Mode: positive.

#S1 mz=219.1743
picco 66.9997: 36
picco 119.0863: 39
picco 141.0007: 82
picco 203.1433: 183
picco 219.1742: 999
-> Ion C15H23O+, likely [M+H]+ of C15H22O; structure open. (p = 0.74). Retention time: 17.5 min.
Fragment ions: 219.1742 = precursor | 203.1433 = C14H19O+ (loss of CH4) | 119.0863 = C9H11+ (loss of C6H12O)

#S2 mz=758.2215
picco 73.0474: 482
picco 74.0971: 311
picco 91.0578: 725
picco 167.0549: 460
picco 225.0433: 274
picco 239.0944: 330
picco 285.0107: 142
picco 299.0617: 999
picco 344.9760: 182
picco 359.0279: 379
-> Likely siloxane background ion. (p = 0.95). Retention time: 14.0 min.

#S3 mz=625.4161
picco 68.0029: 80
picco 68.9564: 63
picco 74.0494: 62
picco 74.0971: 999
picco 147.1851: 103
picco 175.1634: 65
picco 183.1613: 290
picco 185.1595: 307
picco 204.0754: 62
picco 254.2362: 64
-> By mass alone: 74.0971 C4H12N+. Retention time: 14.9 min.

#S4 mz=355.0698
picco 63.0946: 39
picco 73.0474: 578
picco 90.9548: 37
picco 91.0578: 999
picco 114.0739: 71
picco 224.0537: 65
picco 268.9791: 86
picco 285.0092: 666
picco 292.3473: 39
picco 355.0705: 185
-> Likely siloxane background ion. (p = 0.95). Retention time: 15.7 min.

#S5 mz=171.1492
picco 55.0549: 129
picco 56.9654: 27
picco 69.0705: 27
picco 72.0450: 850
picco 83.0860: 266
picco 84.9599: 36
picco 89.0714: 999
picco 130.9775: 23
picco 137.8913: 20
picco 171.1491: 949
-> Ion C9H19N2O+, likely [M+H]+ of C9H18N2O; structure open. (p = 0.89). Retention time: 16.6 min.
Chance of each structure for C9H18N2O [M+H]+: 3-Cyclohexyl-1,1-dimethylurea, CN(C)C(=O)NC1CCCCC1 28% | something else 72%
Fragment ions: 171.1491 = precursor | 89.0714 = C3H9N2O+ (loss of C6H10) | 83.0860 = C6H11+ (loss of C3H8N2O) | 72.0450 = C3H6NO+ (loss of C6H13N) | 55.0549 = C4H7+ (loss of C5H12N2O)

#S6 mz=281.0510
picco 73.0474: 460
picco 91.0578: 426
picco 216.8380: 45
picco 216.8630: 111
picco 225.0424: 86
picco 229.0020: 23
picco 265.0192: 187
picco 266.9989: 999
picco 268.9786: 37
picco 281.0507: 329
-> Likely siloxane background ion. (p = 0.95). Retention time: 17.4 min.

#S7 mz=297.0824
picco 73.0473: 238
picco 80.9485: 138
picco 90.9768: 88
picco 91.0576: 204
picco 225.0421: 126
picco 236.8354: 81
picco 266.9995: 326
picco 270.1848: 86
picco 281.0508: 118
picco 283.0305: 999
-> Reads as iron adduct ion (FeC10H25O4S+). (p = 0.68). Retention time: 15.3 min.

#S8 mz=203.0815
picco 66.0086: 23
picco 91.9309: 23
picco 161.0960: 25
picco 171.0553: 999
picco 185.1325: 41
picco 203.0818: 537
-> Ion C11H11N2O2+, likely [M+H]+ of C11H10N2O2; structure open. (p = 0.82). Retention time: 16.0 min.
Fragment ions: 203.0818 = precursor | 171.0553 = C10H7N2O+ (loss of CH4O)

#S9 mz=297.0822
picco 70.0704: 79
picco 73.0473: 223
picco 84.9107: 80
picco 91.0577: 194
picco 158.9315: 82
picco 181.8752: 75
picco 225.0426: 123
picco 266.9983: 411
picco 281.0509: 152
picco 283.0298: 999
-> Reads as iron adduct ion (FeC10H25O4S+). (p = 0.68). Retention time: 14.6 min.

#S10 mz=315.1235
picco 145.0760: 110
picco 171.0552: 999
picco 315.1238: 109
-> Ion C19H15N4O+, likely [M+H]+ of C19H14N4O; structure open. (p = 0.89). Retention time: 13.9 min.
Chance of each structure for C19H14N4O [M+H]+: 1,3-di(quinolin-6-yl)urea, O=C(Nc1ccc2ncccc2c1)Nc1ccc2ncccc2c1 27% | 1,3-di(quinolin-8-yl)urea, O=C(Nc1cccc2cccnc12)Nc1cccc2cccnc12 7% | 1,3-di(isoquinolin-5-yl)urea, O=C(Nc1cccc2cnccc12)Nc1cccc2cnccc12 4% | 1,3-di(quinolin-5-yl)urea, O=C(Nc1cccc2ncccc12)Nc1cccc2ncccc12 3% | something else 59%
Fragment ions: 315.1238 = precursor | 171.0552 = C10H7N2O+ (loss of C9H8N2) | 145.0760 = C9H9N2+ (loss of C10H6N2O)

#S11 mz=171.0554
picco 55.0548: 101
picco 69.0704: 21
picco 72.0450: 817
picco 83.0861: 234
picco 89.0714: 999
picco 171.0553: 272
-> By mass alone: 89.0714 C3H9N2O+, 55.0548 C4H7+. Retention time: 17.1 min.

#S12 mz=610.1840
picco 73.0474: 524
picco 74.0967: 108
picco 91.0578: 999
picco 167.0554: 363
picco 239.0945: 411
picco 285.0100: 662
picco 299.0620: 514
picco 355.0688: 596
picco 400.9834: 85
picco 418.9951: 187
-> Likely siloxane background ion. (p = 0.95). Retention time: 14.9 min.

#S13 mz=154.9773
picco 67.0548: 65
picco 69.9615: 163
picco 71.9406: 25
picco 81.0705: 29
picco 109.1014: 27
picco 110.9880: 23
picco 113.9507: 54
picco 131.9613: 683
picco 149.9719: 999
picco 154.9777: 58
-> Likely inorganic or metal-containing ion. (p = 0.80). Retention time: 16.6 min.

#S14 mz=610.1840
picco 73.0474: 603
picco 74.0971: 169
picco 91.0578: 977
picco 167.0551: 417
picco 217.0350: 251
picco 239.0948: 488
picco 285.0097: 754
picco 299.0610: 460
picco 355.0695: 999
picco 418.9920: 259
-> Likely siloxane background ion. (p = 0.95). Retention time: 14.2 min.

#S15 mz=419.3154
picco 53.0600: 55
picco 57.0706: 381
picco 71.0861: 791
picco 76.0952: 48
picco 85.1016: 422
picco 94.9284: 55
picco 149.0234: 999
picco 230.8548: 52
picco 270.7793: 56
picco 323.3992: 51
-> Formula candidates: C26H43O4+ 0.85. Top candidate: [M+H]+ of C26H42O4. Under C26H43O4+: fragments: 149.0234 C8H5O3+, 85.1016 C6H13+, 71.0861 C5H11+, 57.0706 C4H9+. Retention time: 15.2 min.

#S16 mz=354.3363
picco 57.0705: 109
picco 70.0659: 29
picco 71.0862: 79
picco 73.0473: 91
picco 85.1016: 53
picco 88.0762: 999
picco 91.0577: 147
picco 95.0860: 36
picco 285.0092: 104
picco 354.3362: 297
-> Ion C22H44NO2+, likely [M+H]+ of C22H43NO2; structure open. (p = 0.86). Retention time: 13.8 min.
Chance of each structure for C22H43NO2 [M+H]+: 1-morpholin-4-yloctadecan-1-one, CCCCCCCCCCCCCCCCCC(=O)N1CCOCC1 27% | something else 73%
Fragment ions: 354.3362 = precursor | 88.0762 = C4H10NO+ | 85.1016 = C6H13+ | 71.0862 = C5H11+ | 57.0705 = C4H9+

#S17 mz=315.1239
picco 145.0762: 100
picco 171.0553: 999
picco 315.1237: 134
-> Ion C19H15N4O+, likely [M+H]+ of C19H14N4O; structure open. (p = 0.89). Retention time: 15.4 min.
Chance of each structure for C19H14N4O [M+H]+: 1,3-di(quinolin-6-yl)urea, O=C(Nc1ccc2ncccc2c1)Nc1ccc2ncccc2c1 27% | 1,3-di(quinolin-8-yl)urea, O=C(Nc1cccc2cccnc12)Nc1cccc2cccnc12 7% | 1,3-di(isoquinolin-5-yl)urea, O=C(Nc1cccc2cnccc12)Nc1cccc2cnccc12 4% | 1,3-di(quinolin-5-yl)urea, O=C(Nc1cccc2ncccc12)Nc1cccc2ncccc12 3% | something else 59%
Fragment ions: 315.1237 = precursor | 171.0553 = C10H7N2O+ (loss of C9H8N2) | 145.0762 = C9H9N2+ (loss of C10H6N2O)

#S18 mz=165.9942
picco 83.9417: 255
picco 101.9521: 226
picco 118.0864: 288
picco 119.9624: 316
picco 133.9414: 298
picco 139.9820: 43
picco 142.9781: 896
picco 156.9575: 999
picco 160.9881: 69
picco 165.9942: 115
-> Likely inorganic or metal-containing ion. (p = 0.80). Retention time: 15.7 min.

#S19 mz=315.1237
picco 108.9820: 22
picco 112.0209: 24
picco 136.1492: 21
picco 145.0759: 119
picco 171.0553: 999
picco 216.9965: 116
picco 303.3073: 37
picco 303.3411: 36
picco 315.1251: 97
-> Ion C19H15N4O+, likely [M+H]+ of C19H14N4O; structure open. (p = 0.88). Retention time: 15.9 min.
Chance of each structure for C19H14N4O [M+H]+: 1,3-di(quinolin-6-yl)urea, O=C(Nc1ccc2ncccc2c1)Nc1ccc2ncccc2c1 26% | 1,3-di(quinolin-8-yl)urea, O=C(Nc1cccc2cccnc12)Nc1cccc2cccnc12 7% | 1,3-di(isoquinolin-5-yl)urea, O=C(Nc1cccc2cnccc12)Nc1cccc2cnccc12 4% | 1,3-di(quinolin-5-yl)urea, O=C(Nc1cccc2ncccc12)Nc1cccc2ncccc12 3% | something else 60%
Fragment ions: 315.1251 = precursor | 171.0553 = C10H7N2O+ (loss of C9H8N2) | 145.0759 = C9H9N2+ (loss of C10H6N2O)

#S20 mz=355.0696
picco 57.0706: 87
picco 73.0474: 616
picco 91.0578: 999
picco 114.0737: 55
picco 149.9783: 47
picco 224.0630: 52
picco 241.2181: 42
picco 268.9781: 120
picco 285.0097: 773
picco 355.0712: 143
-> Likely siloxane background ion. (p = 0.95). Retention time: 14.9 min.

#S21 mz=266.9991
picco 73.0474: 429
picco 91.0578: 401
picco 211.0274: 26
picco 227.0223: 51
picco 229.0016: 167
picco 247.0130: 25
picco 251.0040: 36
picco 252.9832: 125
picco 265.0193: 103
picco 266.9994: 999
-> Likely metal adduct ion. (p = 0.59). Retention time: 16.9 min.

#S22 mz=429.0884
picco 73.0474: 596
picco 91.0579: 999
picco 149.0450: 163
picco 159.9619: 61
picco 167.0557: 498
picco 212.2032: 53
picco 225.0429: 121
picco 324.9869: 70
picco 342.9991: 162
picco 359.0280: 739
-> Likely siloxane background ion. (p = 0.95). Retention time: 16.0 min.

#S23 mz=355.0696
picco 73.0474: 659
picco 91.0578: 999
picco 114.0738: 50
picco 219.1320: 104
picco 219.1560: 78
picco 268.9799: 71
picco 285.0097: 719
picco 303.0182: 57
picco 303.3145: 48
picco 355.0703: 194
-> Likely siloxane background ion. (p = 0.95). Retention time: 14.0 min.

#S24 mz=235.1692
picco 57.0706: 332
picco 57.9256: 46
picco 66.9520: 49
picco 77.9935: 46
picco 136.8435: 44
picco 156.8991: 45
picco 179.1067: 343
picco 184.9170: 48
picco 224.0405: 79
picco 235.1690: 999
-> [M+H]+ of C15H22O2; a weak lead is 3,5-Ditert-butyl-4-hydroxybenzaldehyde, CC(C)(C)c1cc(C=O)cc(C(C)(C)C)c1O or something close to it. (p = 0.66). Retention time: 16.8 min.
Chance of each structure for C15H22O2 [M+H]+: 3,5-Ditert-butyl-4-hydroxybenzaldehyde, CC(C)(C)c1cc(C=O)cc(C(C)(C)C)c1O 49% | 3,5-Di-tert-butylsalicylaldehyde, CC(C)(C)c1cc(C=O)c(O)c(C(C)(C)C)c1 6% | 1-(3-tert-butyl-4-hydroxy-5-propan-2-ylphenyl)ethanone, CC(=O)c1cc(C(C)C)c(O)c(C(C)(C)C)c1 3% | something else 42%
Fragment ions: 235.1690 = precursor | 179.1067 = C11H15O2+ (loss of C4H8) | 57.0706 = C4H9+ (loss of C11H14O2)

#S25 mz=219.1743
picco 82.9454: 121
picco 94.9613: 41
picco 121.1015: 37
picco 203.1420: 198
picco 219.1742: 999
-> Best ion formula, uncertain: C15H23O+. This spectrum alone may not be enough to confirm it. Retention time: 15.2 min.

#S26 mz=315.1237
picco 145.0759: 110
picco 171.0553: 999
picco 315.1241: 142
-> Ion C19H15N4O+, likely [M+H]+ of C19H14N4O; structure open. (p = 0.89). Retention time: 14.4 min.
Chance of each structure for C19H14N4O [M+H]+: 1,3-di(quinolin-6-yl)urea, O=C(Nc1ccc2ncccc2c1)Nc1ccc2ncccc2c1 27% | 1,3-di(quinolin-8-yl)urea, O=C(Nc1cccc2cccnc12)Nc1cccc2cccnc12 7% | 1,3-di(isoquinolin-5-yl)urea, O=C(Nc1cccc2cnccc12)Nc1cccc2cnccc12 4% | 1,3-di(quinolin-5-yl)urea, O=C(Nc1cccc2ncccc12)Nc1cccc2ncccc12 3% | something else 59%
Fragment ions: 315.1241 = precursor | 171.0553 = C10H7N2O+ (loss of C9H8N2) | 145.0759 = C9H9N2+ (loss of C10H6N2O)

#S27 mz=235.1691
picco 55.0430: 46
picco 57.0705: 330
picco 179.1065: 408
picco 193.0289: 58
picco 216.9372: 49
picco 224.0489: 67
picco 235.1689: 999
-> Likely 3,5-Ditert-butyl-4-hydroxybenzaldehyde, CC(C)(C)c1cc(C=O)cc(C(C)(C)C)c1O or a close isomer (C15H22O2, [M+H]+). (p = 0.80). Retention time: 16.2 min.
Chance of each structure for C15H22O2 [M+H]+: 3,5-Ditert-butyl-4-hydroxybenzaldehyde, CC(C)(C)c1cc(C=O)cc(C(C)(C)C)c1O 21% | 3,5-Di-tert-butylsalicylaldehyde, CC(C)(C)c1cc(C=O)c(O)c(C(C)(C)C)c1 4% | something else 75%
Fragment ions: 235.1689 = precursor | 179.1065 = C11H15O2+ (loss of C4H8) | 57.0705 = C4H9+ (loss of C11H14O2)

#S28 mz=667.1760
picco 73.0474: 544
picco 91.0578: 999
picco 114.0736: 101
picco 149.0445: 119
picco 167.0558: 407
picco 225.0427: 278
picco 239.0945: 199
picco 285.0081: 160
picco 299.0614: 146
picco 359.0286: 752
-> Likely siloxane background ion. (p = 0.95). Retention time: 16.0 min.

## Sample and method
Acquired on: Q Exactive HF
Study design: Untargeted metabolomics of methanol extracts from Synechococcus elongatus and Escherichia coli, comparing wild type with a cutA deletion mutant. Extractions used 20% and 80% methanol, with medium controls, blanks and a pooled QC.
Sample: run type: blank
Dataset: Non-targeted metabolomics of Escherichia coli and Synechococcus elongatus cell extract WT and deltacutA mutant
